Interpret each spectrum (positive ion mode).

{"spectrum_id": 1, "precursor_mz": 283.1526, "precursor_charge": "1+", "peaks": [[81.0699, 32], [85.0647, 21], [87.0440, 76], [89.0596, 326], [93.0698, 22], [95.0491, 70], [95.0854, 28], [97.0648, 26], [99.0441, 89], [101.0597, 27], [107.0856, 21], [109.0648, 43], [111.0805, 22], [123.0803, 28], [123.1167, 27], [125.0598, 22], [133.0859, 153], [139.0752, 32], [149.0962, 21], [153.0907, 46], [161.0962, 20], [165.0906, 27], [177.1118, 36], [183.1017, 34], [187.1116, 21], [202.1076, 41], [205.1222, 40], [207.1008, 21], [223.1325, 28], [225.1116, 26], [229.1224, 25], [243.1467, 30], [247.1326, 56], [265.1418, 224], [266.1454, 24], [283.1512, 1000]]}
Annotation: Precursor loses H2O to 265.1418, 2 H2O to 247.1326. By mass alone: 149.0962 C10H13O+, 139.0752 C8H11O2+, 133.0859 C6H13O3+, 125.0598 C7H9O2+, 123.1167 C9H15+, 123.0803 C8H11O+, 111.0805 C7H11O+, 109.0648 C7H9O+, 107.0856 C8H11+, 101.0597 C5H9O2+, 99.0441 C5H7O2+, 97.0648 C6H9O+, 95.0854 C7H11+, 95.0491 C6H7O+, 93.0698 C7H9+, 89.0596 C4H9O2+, 87.0440 C4H7O2+, 85.0647 C5H9O+, 81.0699 C6H9+. tR 174 s.

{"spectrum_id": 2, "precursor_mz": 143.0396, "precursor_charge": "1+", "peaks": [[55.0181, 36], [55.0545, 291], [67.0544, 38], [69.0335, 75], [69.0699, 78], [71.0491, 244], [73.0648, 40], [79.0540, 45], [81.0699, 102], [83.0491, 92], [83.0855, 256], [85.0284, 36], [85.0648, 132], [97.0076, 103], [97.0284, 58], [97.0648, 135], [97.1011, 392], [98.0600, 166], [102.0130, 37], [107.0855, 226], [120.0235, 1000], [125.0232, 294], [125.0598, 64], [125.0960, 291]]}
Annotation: By mass alone: 98.0600 C5H8NO+, 97.0648 C6H9O+, 83.0491 C5H7O+, 81.0699 C6H9+, 71.0491 C4H7O+, 69.0699 C5H9+, 69.0335 C4H5O+. tR 175 s.

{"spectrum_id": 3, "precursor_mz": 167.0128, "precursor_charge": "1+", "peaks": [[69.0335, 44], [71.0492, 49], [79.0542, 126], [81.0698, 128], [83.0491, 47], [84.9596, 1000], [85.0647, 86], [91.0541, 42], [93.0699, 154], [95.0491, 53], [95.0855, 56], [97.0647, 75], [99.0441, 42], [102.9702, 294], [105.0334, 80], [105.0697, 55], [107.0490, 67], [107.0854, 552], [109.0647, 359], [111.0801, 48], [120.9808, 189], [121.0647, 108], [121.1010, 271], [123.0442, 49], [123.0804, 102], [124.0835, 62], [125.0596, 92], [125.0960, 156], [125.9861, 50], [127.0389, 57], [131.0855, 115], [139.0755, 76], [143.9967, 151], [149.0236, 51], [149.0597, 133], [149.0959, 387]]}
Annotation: Reads as calcium adduct ion (CaC5H7N2O2+). tR 179 s.

{"spectrum_id": 4, "precursor_mz": 361.1465, "precursor_charge": "1+", "peaks": [[85.0284, 7], [95.0491, 6], [99.0437, 9, "C5H7O2+"], [123.0440, 9, "C7H7O2+"], [125.0597, 6], [137.0596, 7], [140.0464, 7], [155.0704, 9, "C8H11O3+"], [163.0752, 13, "C10H11O2+ (C4H15NaO7 lost)"], [167.0700, 13, "C9H11O3+ (C5H15NaO6 lost)"], [181.0493, 197, "C9H9O4+ (C5H17NaO5 lost)"], [182.0528, 12], [199.0598, 10], [207.0651, 9, "C11H11O4+ (C3H15NaO5 lost)"], [231.1198, 18, "C9H20NaO5+ (C5H6O4 lost)"], [245.0995, 11, "C9H18NaO6+ (C5H8O3 lost)"], [303.1416, 27, "C12H24NaO7+ (C2H2O2 lost)"], [315.1409, 12, "C13H24NaO7+ (CH2O2 lost)"], [361.1462, 1000, "C14H26NaO9+ precursor"]]}
Annotation: Tentative composition C14H26NaO9+. Another ion of the same compound would help confirm this. tR 189 s.

{"spectrum_id": 5, "precursor_mz": 227.1642, "precursor_charge": "1+", "peaks": [[71.0492, 379, "C4H7O+ (C9H16O2 lost)"], [81.0699, 146, "C6H9+ (C7H14O3 lost)"], [85.0647, 130, "C5H9O+ (C8H14O2 lost)"], [93.0698, 183, "C7H9+ (C6H14O3 lost)"], [95.0855, 175, "C7H11+ (C6H12O3 lost)"], [99.0440, 549, "C5H7O2+ (C8H16O lost)"], [99.0804, 232, "C6H11O+ (C7H12O2 lost)"], [100.1120, 101], [101.0596, 95, "C5H9O2+ (C8H14O lost)"], [107.0855, 199, "C8H11+ (C5H12O3 lost)"], [109.0647, 115, "C7H9O+ (C6H14O2 lost)"], [109.1011, 594, "C8H13+ (C5H10O3 lost)"], [111.0804, 99, "C7H11O+ (C6H12O2 lost)"], [119.0855, 132, "C9H11+ (C4H12O3 lost)"], [121.1011, 188, "C9H13+ (C4H10O3 lost)"], [123.0803, 669, "C8H11O+ (C5H12O2 lost)"], [125.0959, 160, "C8H13O+ (C5H10O2 lost)"], [127.0752, 151, "C7H11O2+ (C6H12O lost)"], [127.1116, 302, "C8H15O+ (C5H8O2 lost)"], [133.1011, 302, "C10H13+ (C3H10O3 lost)"], [135.0803, 152], [149.0960, 105, "C10H13O+ (C3H10O2 lost)"], [149.1323, 210, "C11H17+ (C2H6O3 lost)"], [151.1116, 759, "C10H15O+ (C3H8O2 lost)"], [153.0909, 167, "C9H13O2+ (C4H10O lost)"], [163.1117, 102, "C11H15O+ (C2H8O2 lost)"], [167.0702, 230], [167.1429, 129, "C11H19O+ (C2H4O2 lost)"], [169.1222, 120, "C10H17O2+ (C3H6O lost)"], [173.1323, 273, "C13H17+ (3 H2O lost)"], [177.0545, 92], [191.1067, 114], [191.1429, 402, "C13H19O+ (2 H2O lost)"], [209.1169, 104], [209.1533, 1000, "C13H21O2+ (H2O lost)"], [227.1641, 144, "C13H23O3+ precursor"]]}
Annotation: Likely formula C13H22O3 ([M+H]+, ion C13H23O3+). tR 191 s.
Candidates for C13H22O3 [M+H]+, with the chance of each: 6,6-dimethyl-2,5,10-undecanetrione, CC(=O)CCCC(C)(C)C(=O)CCC(C)=O, p=16% | other, p=84%

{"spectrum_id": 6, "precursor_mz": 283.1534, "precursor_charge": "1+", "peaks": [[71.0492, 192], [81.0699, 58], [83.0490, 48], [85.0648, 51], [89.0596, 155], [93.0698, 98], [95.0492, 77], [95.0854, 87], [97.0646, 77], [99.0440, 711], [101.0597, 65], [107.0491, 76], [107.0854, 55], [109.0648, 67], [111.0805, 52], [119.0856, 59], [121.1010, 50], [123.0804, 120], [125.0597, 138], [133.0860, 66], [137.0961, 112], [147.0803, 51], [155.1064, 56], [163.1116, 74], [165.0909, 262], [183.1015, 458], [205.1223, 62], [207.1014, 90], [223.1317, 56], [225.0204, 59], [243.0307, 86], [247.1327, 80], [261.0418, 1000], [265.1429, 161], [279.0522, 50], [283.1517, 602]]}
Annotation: Precursor loses H2O to 265.1429, C6H10O4 to 137.0961. By mass alone: 165.0909 C10H13O2+, 163.1116 C11H15O+, 155.1064 C9H15O2+, 137.0961 C9H13O+, 133.0860 C6H13O3+, 125.0597 C7H9O2+, 123.0804 C8H11O+, 121.1010 C9H13+, 119.0856 C9H11+, 111.0805 C7H11O+, 109.0648 C7H9O+, 107.0854 C8H11+, 107.0491 C7H7O+, 101.0597 C5H9O2+, 99.0440 C5H7O2+, 97.0646 C6H9O+, 95.0854 C7H11+, 95.0492 C6H7O+, 93.0698 C7H9+, 89.0596 C4H9O2+, 85.0648 C5H9O+, 81.0699 C6H9+, 71.0492 C4H7O+. tR 207 s.

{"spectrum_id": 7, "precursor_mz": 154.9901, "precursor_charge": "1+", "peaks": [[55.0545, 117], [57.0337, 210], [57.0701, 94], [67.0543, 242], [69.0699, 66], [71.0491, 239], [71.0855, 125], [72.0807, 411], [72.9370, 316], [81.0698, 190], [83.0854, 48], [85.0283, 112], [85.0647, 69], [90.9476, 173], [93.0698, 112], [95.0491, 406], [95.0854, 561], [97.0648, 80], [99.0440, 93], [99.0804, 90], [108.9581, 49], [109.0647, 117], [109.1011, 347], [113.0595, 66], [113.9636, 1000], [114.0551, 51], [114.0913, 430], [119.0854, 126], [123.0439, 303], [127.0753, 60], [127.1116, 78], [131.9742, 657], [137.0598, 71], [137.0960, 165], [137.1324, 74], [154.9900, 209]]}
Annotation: Reads as iron adduct ion (FeC4H7N2O+). This scan alone may not settle the call. tR 213 s.

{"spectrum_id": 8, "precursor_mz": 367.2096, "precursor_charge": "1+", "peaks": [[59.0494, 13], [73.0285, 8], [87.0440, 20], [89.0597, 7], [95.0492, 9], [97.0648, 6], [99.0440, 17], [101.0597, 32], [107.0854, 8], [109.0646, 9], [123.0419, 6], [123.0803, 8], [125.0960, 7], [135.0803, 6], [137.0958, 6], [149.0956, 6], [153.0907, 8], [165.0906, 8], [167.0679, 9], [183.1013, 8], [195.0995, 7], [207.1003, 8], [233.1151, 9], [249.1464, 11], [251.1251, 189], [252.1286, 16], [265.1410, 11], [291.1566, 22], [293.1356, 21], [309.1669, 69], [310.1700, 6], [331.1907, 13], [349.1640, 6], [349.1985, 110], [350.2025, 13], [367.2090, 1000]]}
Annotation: Reads as magnesium adduct ion (MgC16H36O5Cl+). tR 223 s.

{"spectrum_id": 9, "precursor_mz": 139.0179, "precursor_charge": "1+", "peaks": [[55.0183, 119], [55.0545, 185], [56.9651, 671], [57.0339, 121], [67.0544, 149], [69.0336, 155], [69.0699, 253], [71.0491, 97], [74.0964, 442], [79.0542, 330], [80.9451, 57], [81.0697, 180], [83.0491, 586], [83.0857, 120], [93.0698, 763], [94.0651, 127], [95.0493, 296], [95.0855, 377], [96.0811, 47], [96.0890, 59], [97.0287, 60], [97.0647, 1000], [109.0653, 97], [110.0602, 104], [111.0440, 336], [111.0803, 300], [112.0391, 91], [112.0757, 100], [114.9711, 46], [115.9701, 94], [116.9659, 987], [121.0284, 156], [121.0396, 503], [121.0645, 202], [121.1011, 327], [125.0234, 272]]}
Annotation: By mass alone: 57.0339 C3H5O+, 55.0545 C4H7+. tR 225 s.

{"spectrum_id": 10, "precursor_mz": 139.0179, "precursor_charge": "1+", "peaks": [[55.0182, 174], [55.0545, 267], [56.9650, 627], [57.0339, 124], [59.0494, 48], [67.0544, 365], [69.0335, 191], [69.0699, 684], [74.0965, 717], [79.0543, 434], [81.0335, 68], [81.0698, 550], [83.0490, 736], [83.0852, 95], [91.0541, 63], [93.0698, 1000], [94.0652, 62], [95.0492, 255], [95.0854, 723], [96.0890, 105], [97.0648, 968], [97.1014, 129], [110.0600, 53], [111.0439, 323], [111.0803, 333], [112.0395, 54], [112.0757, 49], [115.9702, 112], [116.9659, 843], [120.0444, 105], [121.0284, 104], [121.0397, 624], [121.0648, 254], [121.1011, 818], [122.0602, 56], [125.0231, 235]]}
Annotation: By mass alone: 57.0339 C3H5O+, 55.0545 C4H7+. tR 236 s.

{"spectrum_id": 11, "precursor_mz": 351.2144, "precursor_charge": "1+", "peaks": [[81.0697, 12, "C6H9+"], [85.0648, 12, "C5H9O+"], [91.0540, 10, "C7H7+"], [93.0698, 13, "C7H9+"], [95.0856, 17, "C7H11+"], [99.0440, 36, "C5H7O2+"], [101.0597, 21, "C5H9O2+"], [107.0855, 15, "C8H11+"], [109.0648, 23, "C7H9O+"], [111.0806, 13, "C7H11O+"], [119.0855, 11, "C9H11+"], [121.1010, 14, "C9H13+"], [123.0803, 16, "C8H11O+"], [125.0961, 22, "C8H13O+"], [127.0752, 13, "C7H11O2+"], [135.0802, 14, "C9H11O+"], [139.0754, 11, "C8H11O2+"], [141.0910, 12, "C8H13O2+"], [145.1010, 11, "C11H13+"], [147.1167, 11, "C11H15+"], [149.0958, 15, "C10H13O+"], [153.0910, 17, "C9H13O2+ (C9H19NaO3 lost)"], [165.0910, 16, "C10H13O2+ (C8H19NaO3 lost)"], [167.1066, 18, "C10H15O2+ (C8H17NaO3 lost)"], [183.1015, 19, "C10H15O3+ (C8H17NaO2 lost)"], [189.1273, 11, "C13H17O+ (C5H15NaO4 lost)"], [195.1013, 17, "C11H15O3+ (C7H17NaO2 lost)"], [205.1217, 10], [209.1171, 11, "C12H17O3+ (C6H15NaO2 lost)"], [251.1250, 24, "C12H20NaO4+ (C6H12O lost)"], [263.1619, 11, "C14H24NaO3+ (C4H8O2 lost)"], [293.1720, 35, "C15H26NaO4+ (C3H6O lost)"], [315.1949, 18], [333.1678, 25], [333.2044, 42, "C18H30NaO4+ (H2O lost)"], [351.2139, 1000, "C18H32NaO5+ precursor"]]}
Annotation: Likely formula C18H32O5 ([M+Na]+, ion C18H32NaO5+). This scan alone may not settle the call. tR 237 s.

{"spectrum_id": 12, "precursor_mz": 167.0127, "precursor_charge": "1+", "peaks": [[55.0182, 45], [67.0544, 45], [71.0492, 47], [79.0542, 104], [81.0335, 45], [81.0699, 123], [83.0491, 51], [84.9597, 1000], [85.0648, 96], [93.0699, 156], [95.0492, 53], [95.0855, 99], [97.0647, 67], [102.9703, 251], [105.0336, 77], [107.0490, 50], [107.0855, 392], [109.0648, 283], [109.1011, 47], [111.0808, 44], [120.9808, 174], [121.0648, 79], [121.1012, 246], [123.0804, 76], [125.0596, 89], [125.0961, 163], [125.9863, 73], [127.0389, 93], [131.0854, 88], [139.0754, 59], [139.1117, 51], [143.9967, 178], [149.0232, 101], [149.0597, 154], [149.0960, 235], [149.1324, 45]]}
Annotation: Reads as inorganic or metal-containing ion. This scan alone may not settle the call. tR 238 s.

{"spectrum_id": 13, "precursor_mz": 359.1688, "precursor_charge": "1+", "peaks": [[55.0545, 48, "C4H7+"], [59.0494, 22, "C3H7O+"], [67.0543, 33, "C5H7+"], [69.0335, 21, "C4H5O+"], [69.0699, 18, "C5H9+"], [71.0492, 23, "C4H7O+"], [79.0542, 20, "C6H7+"], [81.0699, 38, "C6H9+"], [83.0491, 20, "C5H7O+"], [83.0854, 84, "C6H11+"], [87.0440, 263, "C4H7O2+"], [93.0697, 27, "C7H9+"], [95.0854, 24, "C7H11+"], [97.1011, 253, "C7H13+"], [99.0440, 30, "C5H7O2+"], [107.0854, 76, "C8H11+"], [111.0804, 23, "C7H11O+"], [115.0389, 192, "C5H7O3+"], [125.0960, 337, "C8H13O+"], [126.0994, 19], [133.0494, 22, "C5H9O4+"], [135.0804, 39, "C9H11O+"], [143.1065, 29, "C8H15O2+"], [153.0909, 35, "C9H13O2+"], [163.0752, 19, "C10H11O2+ (C7H16O6 lost)"], [171.0651, 35, "C8H11O4+ (C9H16O4 lost)"], [171.1016, 40, "C9H15O3+ (C8H12O5 lost)"], [189.0761, 43, "C8H13O5+ (C9H14O3 lost)"], [189.1120, 325, "C9H17O4+ (C8H10O4 lost)"], [190.1154, 18], [227.1275, 158, "C12H19O4+ (C5H8O4 lost)"], [245.1379, 101, "C12H21O5+ (C5H6O3 lost)"], [254.2118, 18], [255.2147, 59], [273.1297, 21], [359.1681, 1000, "C17H27O8+ precursor"]]}
Annotation: Tentative composition C17H27O8+. tR 238 s.

{"spectrum_id": 14, "precursor_mz": 211.1693, "precursor_charge": "1+", "peaks": [[69.0336, 35], [69.0699, 69, "C5H9+ (C8H14O2 lost)"], [71.0492, 40], [81.0699, 67, "C6H9+ (C7H14O2 lost)"], [83.0491, 62, "C5H7O+ (C8H16O lost)"], [83.0855, 50, "C6H11+ (C7H12O2 lost)"], [93.0698, 47, "C7H9+ (C6H14O2 lost)"], [95.0855, 155, "C7H11+ (C6H12O2 lost)"], [99.0440, 77, "C5H7O2+ (C8H16 lost)"], [99.0804, 32], [105.0335, 478], [105.0698, 43, "C8H9+ (C5H14O2 lost)"], [107.0855, 113, "C8H11+ (C5H12O2 lost)"], [109.0648, 73, "C7H9O+ (C6H14O lost)"], [109.1011, 445, "C8H13+ (C5H10O2 lost)"], [119.0855, 126], [121.1011, 67, "C9H13+ (C4H10O2 lost)"], [123.0804, 78, "C8H11O+ (C5H12O lost)"], [123.1167, 55, "C9H15+ (C4H8O2 lost)"], [133.1012, 133, "C10H13+ (C3H10O2 lost)"], [135.0807, 32], [135.1167, 442, "C10H15+ (C3H8O2 lost)"], [137.0960, 110, "C9H13O+ (C4H10O lost)"], [149.0596, 1000], [149.1324, 37], [150.0631, 67], [151.1116, 73, "C10H15O+ (C3H8O lost)"], [151.1480, 80, "C11H19+ (C2H4O2 lost)"], [153.0909, 67, "C9H13O2+ (C4H10 lost)"], [153.1271, 39], [170.0963, 46], [175.1480, 176, "C13H19+ (2 H2O lost)"], [193.1223, 52], [193.1587, 167, "C13H21O+ (H2O lost)"], [211.1678, 34, "C13H23O2+ precursor"]]}
Annotation: Likely formula C13H22O2 ([M+H]+, ion C13H23O2+). tR 242 s.

{"spectrum_id": 15, "precursor_mz": 315.1591, "precursor_charge": "1+", "peaks": [[71.0491, 39], [81.0699, 45, "C6H9+"], [95.0855, 57, "C7H11+"], [105.0335, 131, "C7H5O+"], [107.0491, 475, "C7H7O+"], [123.0803, 32], [133.0647, 280, "C9H9O+ (C10H14O3 lost)"], [149.0596, 1000, "C9H9O2+ (C10H14O2 lost)"], [150.0630, 64], [155.1429, 283], [156.1464, 44], [177.0909, 33], [191.1066, 33], [263.1639, 47], [283.0961, 45]]}
Annotation: [M+H]+ of C19H22O4; probably Platyphyllonol, O=C(CCc1ccc(O)cc1)CC(O)CCc1ccc(O)cc1 or a near isomer. tR 248 s.
Candidates for C19H22O4 [M+H]+, with the chance of each: Platyphyllonol, O=C(CCc1ccc(O)cc1)CC(O)CCc1ccc(O)cc1, p=17% | other, p=83%

{"spectrum_id": 16, "precursor_mz": 467.2623, "precursor_charge": "1+", "peaks": [[59.0494, 42, "C3H7O+"], [81.0698, 37, "C6H9+"], [87.0440, 29, "C4H7O2+"], [89.0596, 54, "C4H9O2+"], [95.0855, 36, "C7H11+"], [97.1011, 44, "C7H13+"], [99.0440, 45, "C5H7O2+"], [101.0596, 52, "C5H9O2+"], [107.0857, 30, "C8H11+"], [109.0647, 32, "C7H9O+"], [123.0421, 31, "C5H8NaO2+"], [123.0804, 63, "C8H11O+"], [125.0960, 98, "C8H13O+"], [141.0906, 31, "C8H13O2+"], [151.0751, 60, "C9H11O2+"], [165.0901, 29, "C10H13O2+"], [189.1120, 99, "C9H17O4+"], [215.1270, 35, "C11H19O4+"], [225.1101, 29, "C10H18NaO4+"], [227.1273, 77, "C12H19O4+"], [245.1381, 137, "C12H21O5+"], [246.1414, 32], [251.1254, 39, "C12H20NaO4+"], [261.1323, 30, "C12H21O6+"], [265.1419, 54], [287.1487, 84, "C14H23O6+ (C9H17NaO2 lost)"], [288.1520, 28], [309.1681, 35], [325.1623, 30, "C15H26NaO6+ (C8H14O2 lost)"], [351.1772, 82, "C17H28NaO6+ (C6H12O2 lost)"], [391.2091, 33, "C20H32NaO6+ (C3H8O2 lost)"], [409.2208, 50], [413.2174, 66], [431.2317, 48], [449.2534, 116], [467.2625, 1000, "C23H40NaO8+ precursor"]]}
Annotation: Tentative composition C23H40NaO8+. This scan alone may not settle the call. tR 252 s.

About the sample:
Source given for the study: built environment
Mass spectrometer: Q Exactive
Run details: setting: office building; surface location: building_door_handle; method: C18 positive ESI Q Exactive Plus; material: metal surface swab; extract: 50% ethanol
Dataset: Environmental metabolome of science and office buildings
